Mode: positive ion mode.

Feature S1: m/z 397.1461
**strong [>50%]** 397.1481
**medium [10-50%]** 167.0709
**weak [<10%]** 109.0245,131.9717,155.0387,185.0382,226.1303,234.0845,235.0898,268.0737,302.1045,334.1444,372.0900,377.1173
Ion formula probably C17H26NaO9+. This scan alone may not settle the call. It comes off at 118 s.

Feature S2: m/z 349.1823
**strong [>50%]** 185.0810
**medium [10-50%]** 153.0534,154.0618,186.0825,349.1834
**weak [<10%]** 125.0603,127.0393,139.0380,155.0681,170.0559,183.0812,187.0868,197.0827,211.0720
Tentatively heptaethylene glycol, OCCOCCOCCOCCOCCOCCOCCO or a related isomer (C14H30O8, [M+Na]+). This ion alone may not settle the call. (p = 0.65). It comes off at 118 s.
Annotated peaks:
- 349.1834 C14H30NaO8+ precursor
- 185.0810 C9H13O4+
- 154.0618 C8H10O3+•
- 153.0534 C8H9O3+
- 125.0603 C7H9O2+

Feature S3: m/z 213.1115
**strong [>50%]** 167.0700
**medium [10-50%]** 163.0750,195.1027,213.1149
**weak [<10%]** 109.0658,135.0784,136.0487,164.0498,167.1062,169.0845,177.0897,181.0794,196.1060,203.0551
C11H17O4+; most likely C11H16O4 as [M+H]+. No structure assigned. (p = 0.73). It comes off at 119 s.
Ranked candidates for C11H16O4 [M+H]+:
- 0.20 4-(3-hydroxypropyl)-2,6-dimethoxyphenol, COc1cc(CCCO)cc(OC)c1O
- 0.06 COC(=O)C1C(=O)CC2(C)CCC1(C)O2
- 0.04 Xylapyrone C, COc1cc(CCCCCO)oc(=O)c1
- 0.70 other
Annotated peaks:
- 167.1062 C10H15O2+
- 167.0700 C9H11O3+
- 163.0750 C10H11O2+

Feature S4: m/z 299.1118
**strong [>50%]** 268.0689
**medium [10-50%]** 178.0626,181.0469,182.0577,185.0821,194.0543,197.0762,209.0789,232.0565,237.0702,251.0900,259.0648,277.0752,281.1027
Ion formula probably C14H19O7+. This ion alone may not settle the call. Some main peaks are unassigned, so the spectrum may be mixed. It comes off at 120 s.

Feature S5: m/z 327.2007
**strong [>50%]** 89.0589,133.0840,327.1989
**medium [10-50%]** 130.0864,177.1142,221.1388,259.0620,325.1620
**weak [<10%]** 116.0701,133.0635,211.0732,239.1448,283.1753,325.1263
Composition C14H31O8+; not identified further. It comes off at 121 s.

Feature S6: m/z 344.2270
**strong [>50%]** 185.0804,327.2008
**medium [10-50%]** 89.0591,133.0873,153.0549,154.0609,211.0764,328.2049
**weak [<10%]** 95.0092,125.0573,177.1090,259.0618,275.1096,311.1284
[M+NH4]+ of C14H30O8; best candidate, uncertain: heptaethylene glycol, OCCOCCOCCOCCOCCOCCOCCO. This scan alone may not settle the call. (p = 0.54). It comes off at 121 s.
Ranked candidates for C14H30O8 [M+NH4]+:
- 0.54 heptaethylene glycol, OCCOCCOCCOCCOCCOCCOCCO
- 0.46 other
Annotated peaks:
- 327.2008 C14H31O8+
- 185.0804 C9H13O4+
- 153.0549 C8H9O3+
- 89.0591 C4H9O2+

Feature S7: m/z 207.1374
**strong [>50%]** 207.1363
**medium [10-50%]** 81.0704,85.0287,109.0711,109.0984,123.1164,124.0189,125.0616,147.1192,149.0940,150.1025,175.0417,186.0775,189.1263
Composition C13H19O2+; not identified further. It comes off at 126 s.

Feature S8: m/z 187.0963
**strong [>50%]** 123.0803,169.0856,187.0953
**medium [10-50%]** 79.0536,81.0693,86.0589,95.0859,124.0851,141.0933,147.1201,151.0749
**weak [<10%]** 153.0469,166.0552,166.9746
C9H15O4+; most likely C9H14O4 as [M+H]+. No structure assigned. (p = 0.86). It comes off at 127 s.
Annotated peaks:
- 187.0953 C9H15O4+ precursor
- 169.0856 C9H13O3+
- 151.0749 C9H11O2+
- 123.0803 C8H11O+
- 95.0859 C7H11+
- 81.0693 C6H9+
- 79.0536 C6H7+

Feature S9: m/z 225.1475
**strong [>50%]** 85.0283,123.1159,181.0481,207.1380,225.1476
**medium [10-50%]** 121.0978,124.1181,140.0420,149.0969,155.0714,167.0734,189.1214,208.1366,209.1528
Composition C13H21O3+; not identified further. This scan alone may not settle the call. It comes off at 127 s.

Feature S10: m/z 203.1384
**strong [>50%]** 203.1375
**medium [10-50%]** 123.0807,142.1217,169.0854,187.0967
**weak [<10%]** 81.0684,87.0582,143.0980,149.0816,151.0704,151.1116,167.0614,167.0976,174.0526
Composition C9H19N2O3+; not identified further. This scan alone may not settle the call. It comes off at 127 s.

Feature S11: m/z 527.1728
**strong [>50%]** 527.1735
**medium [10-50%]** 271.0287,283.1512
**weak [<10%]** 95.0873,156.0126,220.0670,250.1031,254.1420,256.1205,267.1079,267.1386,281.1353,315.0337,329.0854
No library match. No confident formula. It comes off at 130 s.

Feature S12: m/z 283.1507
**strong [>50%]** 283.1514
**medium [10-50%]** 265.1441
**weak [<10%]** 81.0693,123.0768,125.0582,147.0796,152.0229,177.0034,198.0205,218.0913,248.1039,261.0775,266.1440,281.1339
Ion formula probably C13H24NaO5+. This scan alone may not settle the call. It comes off at 131 s.

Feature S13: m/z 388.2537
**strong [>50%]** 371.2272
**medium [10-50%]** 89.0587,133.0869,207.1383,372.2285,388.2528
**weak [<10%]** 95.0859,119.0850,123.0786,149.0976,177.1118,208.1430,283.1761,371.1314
[M+NH4]+ of C16H34O9; best candidate, uncertain: Octaethylene glycol, OCCOCCOCCOCCOCCOCCOCCOCCO. This scan alone may not settle the call. (p = 0.56). It comes off at 133 s.
Ranked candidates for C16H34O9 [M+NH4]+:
- 0.56 Octaethylene glycol, OCCOCCOCCOCCOCCOCCOCCOCCO
- 0.44 other
Annotated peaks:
- 388.2528 C16H38NO9+ precursor
- 371.2272 C16H35O9+
- 207.1383 C13H19O2+
- 177.1118 C8H17O4+
- 119.0850 C9H11+
- 95.0859 C7H11+
- 89.0587 C4H9O2+

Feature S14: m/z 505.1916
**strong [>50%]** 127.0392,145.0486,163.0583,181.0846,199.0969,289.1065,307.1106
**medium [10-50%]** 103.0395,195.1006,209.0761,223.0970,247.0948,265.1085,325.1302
C22H33O13+; most likely C22H32O13 as [M+H]+. No structure assigned. (p = 0.77). It comes off at 134 s.
Annotated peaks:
- 223.0970 C12H15O4+
- 199.0969 C10H15O4+
- 195.1006 C11H15O3+
- 181.0846 C10H13O3+
- 145.0486 C6H9O4+
- 127.0392 C6H7O3+
- 103.0395 C4H7O3+

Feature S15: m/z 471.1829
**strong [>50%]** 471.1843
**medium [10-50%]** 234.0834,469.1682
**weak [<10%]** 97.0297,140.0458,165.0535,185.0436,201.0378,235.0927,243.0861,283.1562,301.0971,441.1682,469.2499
Ion formula probably C20H32NaO11+. This ion alone may not settle the call. It comes off at 135 s.

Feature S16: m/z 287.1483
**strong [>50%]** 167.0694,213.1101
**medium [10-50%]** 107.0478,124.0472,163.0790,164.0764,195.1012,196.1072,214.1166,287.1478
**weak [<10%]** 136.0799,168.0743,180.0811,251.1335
Ion formula probably C14H23O6+. This scan alone may not settle the call. It comes off at 135 s.

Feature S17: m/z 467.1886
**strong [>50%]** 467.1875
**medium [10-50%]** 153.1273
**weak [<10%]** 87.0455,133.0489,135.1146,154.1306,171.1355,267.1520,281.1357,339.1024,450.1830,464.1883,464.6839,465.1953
Ion formula probably C21H32NaO10+. This scan alone may not settle the call. (p = 0.78). It comes off at 140 s.
Annotated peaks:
- 467.1875 C21H32NaO10+ precursor
- 281.1357 C13H22NaO5+
- 153.1273 C10H17O+
- 133.0489 C5H9O4+

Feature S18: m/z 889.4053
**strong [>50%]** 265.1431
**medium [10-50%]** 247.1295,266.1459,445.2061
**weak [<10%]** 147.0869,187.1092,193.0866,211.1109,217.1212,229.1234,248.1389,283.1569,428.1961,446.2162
Ion formula probably C42H65O20+. (p = 0.68). It comes off at 140 s.
Annotated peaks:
- 445.2061 C21H33O10+
- 265.1431 C15H21O4+

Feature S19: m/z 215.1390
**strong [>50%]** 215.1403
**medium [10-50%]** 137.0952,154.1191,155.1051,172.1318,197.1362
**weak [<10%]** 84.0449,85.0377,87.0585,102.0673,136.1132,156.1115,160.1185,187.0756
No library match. No confident formula. Losses from the precursor: HNCO to 172.1318. Low-mass fragments fit 84.0449 C4H6NO+. It comes off at 141 s.

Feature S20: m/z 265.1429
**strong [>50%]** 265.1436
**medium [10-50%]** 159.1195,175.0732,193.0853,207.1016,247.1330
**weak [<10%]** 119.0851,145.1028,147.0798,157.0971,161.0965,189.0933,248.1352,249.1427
Composition C15H21O4+; not identified further. It comes off at 142 s.

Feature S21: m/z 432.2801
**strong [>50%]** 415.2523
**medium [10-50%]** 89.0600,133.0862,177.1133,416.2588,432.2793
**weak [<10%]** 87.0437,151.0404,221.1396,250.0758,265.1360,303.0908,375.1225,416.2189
Ion formula probably C18H42NO10+. This ion alone may not settle the call. (p = 0.90). It comes off at 143 s.
Annotated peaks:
- 432.2793 C18H42NO10+ precursor
- 415.2523 C18H39O10+
- 133.0862 C6H13O3+
- 89.0600 C4H9O2+

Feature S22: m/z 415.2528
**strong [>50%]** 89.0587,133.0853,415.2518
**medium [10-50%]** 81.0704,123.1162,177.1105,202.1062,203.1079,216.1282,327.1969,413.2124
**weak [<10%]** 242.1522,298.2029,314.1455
[M+H]+ of C18H38O10, probably Nonaethylene glycol, OCCOCCOCCOCCOCCOCCOCCOCCOCCO. (p = 0.81). It comes off at 144 s.
Ranked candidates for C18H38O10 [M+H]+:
- 0.81 Nonaethylene glycol, OCCOCCOCCOCCOCCOCCOCCOCCOCCO
- 0.05 OCCOCCOCCOCC(COCCO)COCCOCCOCCO
- 0.04 COCOCOCCCOCOCCCOCOCCCOCCOCCO
- 0.10 other
Annotated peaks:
- 415.2518 C18H39O10+ precursor
- 133.0853 C6H13O3+ (piece *CCOCCOCCO)
- 123.1162 C9H15+
- 89.0587 C4H9O2+ (piece *CCOCCO)
- 81.0704 C6H9+

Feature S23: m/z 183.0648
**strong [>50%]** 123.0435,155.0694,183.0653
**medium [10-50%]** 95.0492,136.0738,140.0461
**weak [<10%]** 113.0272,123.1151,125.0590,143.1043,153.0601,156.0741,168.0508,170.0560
[M+H]+ of C9H10O4; best candidate, uncertain: Syringaldehyde, COc1cc(C=O)cc(OC)c1O. Class: Phenols. (p = 0.69). It comes off at 144 s.
Ranked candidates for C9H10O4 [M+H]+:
- 0.69 Syringaldehyde, COc1cc(C=O)cc(OC)c1O
- 0.31 other
Annotated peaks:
- 183.0653 C9H11O4+ precursor
- 155.0694 C8H11O3+
- 140.0461 C7H8O3+•
- 125.0590 C7H9O2+
- 123.0435 C7H7O2+
- 95.0492 C6H7O+

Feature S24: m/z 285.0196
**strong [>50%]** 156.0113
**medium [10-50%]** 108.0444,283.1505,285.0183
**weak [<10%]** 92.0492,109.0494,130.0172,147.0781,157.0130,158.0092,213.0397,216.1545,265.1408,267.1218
[M+H]+ of C10H9ClN4O2S; best candidate, uncertain: Sulfachloropyridazine, Nc1ccc(S(=O)(=O)Nc2ccc(Cl)nn2)cc1. Class: Benzene and substituted derivatives. This scan alone may not settle the call. (p = 0.52). It comes off at 144 s.
Ranked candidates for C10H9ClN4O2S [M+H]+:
- 0.52 Sulfachloropyridazine, Nc1ccc(S(=O)(=O)Nc2ccc(Cl)nn2)cc1
- 0.34 Sulfaclozine, Nc1ccc(S(=O)(=O)Nc2cncc(Cl)n2)cc1
- 0.03 sulfachlorpyrazine, Nc1ccc(S(=O)(=O)Nc2cnc(Cl)cn2)cc1
- 0.11 other
Annotated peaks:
- 285.0183 C10H10ClN4O2S+ precursor
- 156.0113 C6H6NO2S+
- 108.0444 C6H6NO+
- 92.0492 C6H6N+

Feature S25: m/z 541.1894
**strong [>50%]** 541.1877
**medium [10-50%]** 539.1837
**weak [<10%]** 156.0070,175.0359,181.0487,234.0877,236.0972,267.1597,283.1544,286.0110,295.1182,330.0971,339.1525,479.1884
Ion formula probably C23H34NaO13+. This scan alone may not settle the call. (p = 0.82). It comes off at 145 s.
Annotated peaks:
- 541.1877 C23H34NaO13+ precursor
- 479.1884 C22H32NaO10+
- 295.1182 C15H19O6+
- 283.1544 C15H23O5+
- 267.1597 C15H23O4+
- 234.0877 C13H14O4+•
- 181.0487 C9H9O4+
- 175.0359 C8H8NaO3+

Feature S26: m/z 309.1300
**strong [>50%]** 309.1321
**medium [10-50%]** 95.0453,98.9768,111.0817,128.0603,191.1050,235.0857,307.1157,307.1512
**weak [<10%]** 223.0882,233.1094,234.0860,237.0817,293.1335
Ion formula probably C14H22NaO6+. This scan alone may not settle the call. It comes off at 147 s.

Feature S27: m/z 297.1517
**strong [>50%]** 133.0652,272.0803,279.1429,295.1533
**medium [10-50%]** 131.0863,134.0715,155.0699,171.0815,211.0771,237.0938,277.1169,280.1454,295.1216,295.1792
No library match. No confident formula. Low-mass fragments fit 155.0699 C8H11O3+. It comes off at 147 s.

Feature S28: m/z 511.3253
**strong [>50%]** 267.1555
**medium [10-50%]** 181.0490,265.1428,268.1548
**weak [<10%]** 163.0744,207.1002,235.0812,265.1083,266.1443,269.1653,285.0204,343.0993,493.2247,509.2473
Composition C26H48NaO8+; not identified further. This scan alone may not settle the call. (p = 0.92). It comes off at 148 s.
Annotated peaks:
- 267.1555 C13H24NaO4+
- 265.1428 C15H21O4+
- 235.0812 C9H15O7+
- 181.0490 C9H9O4+
- 163.0744 C10H11O2+

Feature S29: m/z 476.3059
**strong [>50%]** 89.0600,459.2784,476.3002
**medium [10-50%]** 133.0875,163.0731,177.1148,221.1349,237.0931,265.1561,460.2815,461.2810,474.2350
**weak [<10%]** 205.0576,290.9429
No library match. No confident formula. Losses from the precursor: NH3 to 459.2784. Low-mass fragments fit 89.0600 C4H9O2+. Often a marker: 89.0600 (polyethylene glycol unit); isomers are possible. It comes off at 148 s.
